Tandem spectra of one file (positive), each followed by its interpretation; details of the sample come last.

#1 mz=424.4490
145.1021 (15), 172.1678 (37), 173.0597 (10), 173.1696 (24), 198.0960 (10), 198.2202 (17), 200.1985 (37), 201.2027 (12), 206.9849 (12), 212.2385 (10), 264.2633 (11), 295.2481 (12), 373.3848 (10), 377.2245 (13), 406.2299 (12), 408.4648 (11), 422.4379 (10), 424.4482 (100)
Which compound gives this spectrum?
Tentative composition C28H58NO+. RT 766 s.

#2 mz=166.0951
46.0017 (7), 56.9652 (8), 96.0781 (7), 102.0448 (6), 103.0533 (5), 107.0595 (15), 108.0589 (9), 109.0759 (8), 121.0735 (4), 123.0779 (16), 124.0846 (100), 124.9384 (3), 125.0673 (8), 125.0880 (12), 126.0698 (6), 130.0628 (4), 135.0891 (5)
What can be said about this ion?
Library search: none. Formula: undetermined. Neutral losses: C2H2O to 124.0846. Fragments with one fitting formula: 107.0595 C6H7N2+. RT 768 s.

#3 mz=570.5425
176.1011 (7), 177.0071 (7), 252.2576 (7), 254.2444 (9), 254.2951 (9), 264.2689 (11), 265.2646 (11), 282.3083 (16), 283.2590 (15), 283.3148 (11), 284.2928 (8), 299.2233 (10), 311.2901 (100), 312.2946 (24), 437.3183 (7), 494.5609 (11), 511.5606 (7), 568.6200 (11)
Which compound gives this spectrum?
Tentative composition C35H72NO4+. Much of the strong signal is not assigned to this ion. RT 771 s.

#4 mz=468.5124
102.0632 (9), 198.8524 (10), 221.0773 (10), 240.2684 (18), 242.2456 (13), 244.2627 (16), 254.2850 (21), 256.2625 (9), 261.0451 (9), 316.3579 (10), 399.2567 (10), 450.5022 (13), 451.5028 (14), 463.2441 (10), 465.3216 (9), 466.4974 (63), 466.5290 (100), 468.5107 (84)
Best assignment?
Tentative composition C31H66NO+. This scan alone may not settle the call. RT 776 s.

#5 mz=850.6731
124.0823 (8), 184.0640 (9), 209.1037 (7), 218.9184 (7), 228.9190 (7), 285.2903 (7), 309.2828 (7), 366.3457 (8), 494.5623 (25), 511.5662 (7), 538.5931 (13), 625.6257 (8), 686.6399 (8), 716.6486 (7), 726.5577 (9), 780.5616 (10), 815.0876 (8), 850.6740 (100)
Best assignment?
Tentative composition C48H93NNaO9+. This ion alone may not settle the call. RT 787 s.

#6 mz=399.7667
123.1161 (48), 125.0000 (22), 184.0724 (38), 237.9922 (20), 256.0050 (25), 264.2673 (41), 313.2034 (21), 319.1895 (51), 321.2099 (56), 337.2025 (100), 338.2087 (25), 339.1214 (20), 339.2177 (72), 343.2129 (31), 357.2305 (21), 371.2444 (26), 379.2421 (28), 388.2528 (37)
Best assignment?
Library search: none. Formula: undetermined. Fragments with one fitting formula: 123.1161 C9H15+. RT 803 s.

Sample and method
Sample origin: Homo sapiens
Mass spectrometer: maXis
Sample metadata: material: cystic fibrosis sputum; dose: pH 7.5; treatment: culture in medium at set pH; clinical group: cystic fibrosis
Study: WinCF pH Experiment Dec 2015
Accession: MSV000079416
